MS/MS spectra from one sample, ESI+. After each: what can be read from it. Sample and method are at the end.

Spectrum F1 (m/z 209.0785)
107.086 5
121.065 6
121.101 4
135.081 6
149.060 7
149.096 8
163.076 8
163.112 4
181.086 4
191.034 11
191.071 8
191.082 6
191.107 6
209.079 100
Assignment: Ion formula probably C9H14NaO4+. A better scan would help confirm this. It comes off at 10.4 min.

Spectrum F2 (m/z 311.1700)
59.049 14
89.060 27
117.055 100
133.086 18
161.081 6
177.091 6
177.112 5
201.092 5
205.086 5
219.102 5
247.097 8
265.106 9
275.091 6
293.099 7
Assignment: Tentatively COC(=O)COCCOCCOCCOCCOCCO or a related isomer (C13H26O8, [M+H]+). It comes off at 10.4 min.
Candidates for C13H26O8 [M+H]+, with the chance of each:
- 0.21 COC(=O)COCCOCCOCCOCCOCCO
- 0.79 none of these
Peaks:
- 177.112: C8H17O4+
- 177.091: C11H13O2+
- 161.081: C7H13O4+
- 133.086: C6H13O3+
- 117.055: C5H9O3+
- 89.060: C4H9O2+
- 59.049: C3H7O+

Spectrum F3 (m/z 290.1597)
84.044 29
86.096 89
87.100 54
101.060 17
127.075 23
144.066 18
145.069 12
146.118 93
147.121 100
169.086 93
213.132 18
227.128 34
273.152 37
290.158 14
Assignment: Ion formula probably C13H24NO6+. It comes off at 10.5 min.
Peaks:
- 290.158: C13H24NO6+ precursor
- 227.128: C12H19O4+
- 169.086: C9H13O3+
- 146.118: C7H16NO2+
- 144.066: C6H10NO3+
- 127.075: C7H11O2+
- 101.060: C5H9O2+
- 86.096: C5H12N+
- 84.044: C4H6NO+

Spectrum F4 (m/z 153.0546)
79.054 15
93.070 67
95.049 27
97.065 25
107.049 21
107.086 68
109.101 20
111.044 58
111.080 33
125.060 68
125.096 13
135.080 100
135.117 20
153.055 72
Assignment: The ion is C8H9O3+. It comes off at 10.4 min.
Peaks:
- 153.055: C8H9O3+ precursor
- 125.060: C7H9O2+
- 111.044: C6H7O2+
- 107.049: C7H7O+
- 97.065: C6H9O+
- 95.049: C6H7O+
- 79.054: C6H7+

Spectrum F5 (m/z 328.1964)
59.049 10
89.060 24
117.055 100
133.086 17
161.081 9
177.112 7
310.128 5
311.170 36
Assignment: Likely COC(=O)COCCOCCOCCOCCOCCO (C13H26O8, [M+NH4]+). Likely class: Carboxylic acids and derivatives. It comes off at 10.3 min.
Candidates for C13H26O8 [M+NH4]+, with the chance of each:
- 0.72 COC(=O)COCCOCCOCCOCCOCCO
- 0.28 none of these
Peaks:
- 311.170: C13H27O8+
- 177.112: C8H17O4+ from *CCOCCOCCOCCO
- 161.081: C7H13O4+
- 133.086: C6H13O3+ from *CCOCCOCCO
- 117.055: C5H9O3+
- 89.060: C4H9O2+ from *CCOCCO
- 59.049: C3H7O+

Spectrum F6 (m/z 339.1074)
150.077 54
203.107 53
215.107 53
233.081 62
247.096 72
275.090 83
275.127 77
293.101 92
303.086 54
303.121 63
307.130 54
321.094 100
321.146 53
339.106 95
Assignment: Ion formula probably C16H19O8+. It comes off at 10.4 min.
Peaks:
- 339.106: C16H19O8+ precursor
- 303.086: C16H15O6+
- 247.096: C14H15O4+
- 233.081: C13H13O4+
- 215.107: C14H15O2+
- 203.107: C13H15O2+

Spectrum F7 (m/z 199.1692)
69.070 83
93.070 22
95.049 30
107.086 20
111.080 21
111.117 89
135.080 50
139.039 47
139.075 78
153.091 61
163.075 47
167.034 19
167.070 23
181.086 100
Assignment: The ion is C12H23O2+. Much of the strong signal is not assigned to this ion. It comes off at 10.3 min.

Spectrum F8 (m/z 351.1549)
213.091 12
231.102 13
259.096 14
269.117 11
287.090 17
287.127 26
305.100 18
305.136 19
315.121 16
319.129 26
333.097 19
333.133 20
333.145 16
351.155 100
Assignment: Ion formula probably C17H23N2O6+. This spectrum alone may not be enough to confirm it. It comes off at 10.5 min.
Peaks:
- 351.155: C17H23N2O6+ precursor
- 333.145: C17H21N2O5+
- 319.129: C16H19N2O5+
- 259.096: C15H15O4+
- 231.102: C14H15O3+
- 213.091: C14H13O2+

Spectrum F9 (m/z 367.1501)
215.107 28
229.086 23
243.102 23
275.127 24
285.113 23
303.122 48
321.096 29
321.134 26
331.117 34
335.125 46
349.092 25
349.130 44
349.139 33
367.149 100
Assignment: Ion formula probably C17H23N2O7+. This spectrum alone may not be enough to confirm it. It comes off at 10.4 min.
Peaks:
- 367.149: C17H23N2O7+ precursor
- 335.125: C16H19N2O6+
- 243.102: C15H15O3+
- 229.086: C14H13O3+
- 215.107: C14H15O2+

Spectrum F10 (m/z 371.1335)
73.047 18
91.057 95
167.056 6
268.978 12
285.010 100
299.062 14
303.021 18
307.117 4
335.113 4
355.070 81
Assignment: Likely siloxane background ion. It comes off at 10.4 min.

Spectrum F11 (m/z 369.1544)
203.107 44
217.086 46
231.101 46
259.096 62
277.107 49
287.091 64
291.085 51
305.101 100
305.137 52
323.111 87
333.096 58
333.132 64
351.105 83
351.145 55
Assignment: Ion C18H25O8+, likely [M+H]+ of C18H24O8; structure open. It comes off at 10.5 min.
Peaks:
- 287.091: C16H15O5+
- 277.107: C15H17O5+
- 259.096: C15H15O4+
- 231.101: C14H15O3+
- 217.086: C13H13O3+
- 203.107: C13H15O2+

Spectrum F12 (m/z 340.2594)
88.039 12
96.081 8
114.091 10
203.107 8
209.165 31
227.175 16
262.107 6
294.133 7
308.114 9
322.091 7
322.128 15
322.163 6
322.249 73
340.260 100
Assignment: Ion formula probably C18H34N3O3+. It comes off at 10.3 min.
Candidates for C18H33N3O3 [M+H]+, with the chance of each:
- 0.10 O=C1CCCCCNC(=O)CCCCCNC(=O)CCCCCN1
- 0.90 none of these
Peaks:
- 340.260: C18H34N3O3+ precursor
- 322.249: C18H32N3O2+
- 227.175: C12H23N2O2+
- 209.165: C12H21N2O+
- 114.091: C6H12NO+
- 96.081: C6H10N+
- 88.039: C3H6NO2+

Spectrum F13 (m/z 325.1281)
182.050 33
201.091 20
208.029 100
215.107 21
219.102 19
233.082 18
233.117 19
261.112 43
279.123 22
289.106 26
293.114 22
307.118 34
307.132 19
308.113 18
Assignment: Ion C16H21O7+, likely [M+H]+ of C16H20O7; structure open. It comes off at 10.4 min.
Peaks:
- 307.118: C16H19O6+
- 279.123: C15H19O5+
- 261.112: C15H17O4+
- 233.117: C14H17O3+
- 233.082: C13H13O4+
- 219.102: C13H15O3+
- 215.107: C14H15O2+
- 201.091: C13H13O2+

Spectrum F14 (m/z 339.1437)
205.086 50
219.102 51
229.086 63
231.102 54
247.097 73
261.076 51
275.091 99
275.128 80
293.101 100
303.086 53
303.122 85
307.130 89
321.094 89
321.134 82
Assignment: Ion C17H23O7+, likely [M+H]+ of C17H22O7; structure open. It comes off at 10.5 min.
Peaks:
- 321.134: C17H21O6+
- 303.122: C17H19O5+
- 275.128: C16H19O4+
- 275.091: C15H15O5+
- 261.076: C14H13O5+
- 247.097: C14H15O4+
- 231.102: C14H15O3+
- 229.086: C14H13O3+
- 219.102: C13H15O3+
- 205.086: C12H13O3+

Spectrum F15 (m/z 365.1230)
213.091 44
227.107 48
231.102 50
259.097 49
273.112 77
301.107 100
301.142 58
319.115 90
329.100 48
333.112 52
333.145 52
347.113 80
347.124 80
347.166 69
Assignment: Ion C18H21O8+, likely [M+H]+ of C18H20O8; structure open. It comes off at 10.4 min.
Peaks:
- 347.113: C18H19O7+
- 301.107: C17H17O5+
- 273.112: C16H17O4+
- 259.097: C15H15O4+
- 231.102: C14H15O3+
- 227.107: C15H15O2+
- 213.091: C14H13O2+

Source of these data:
Listed for the study as a whole: Synechococcus, environmental samples
Mass spectrometer: Q Exactive HF
Study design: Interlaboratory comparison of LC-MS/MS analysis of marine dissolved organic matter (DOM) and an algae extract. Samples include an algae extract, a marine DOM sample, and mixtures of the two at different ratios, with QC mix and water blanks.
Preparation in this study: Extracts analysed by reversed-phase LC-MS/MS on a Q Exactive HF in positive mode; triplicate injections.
This injection: method: positive mode LC-MS/MS, Q Exactive HF
Title: DOM Interlab-LCMS 2021 - Lab24
MassIVE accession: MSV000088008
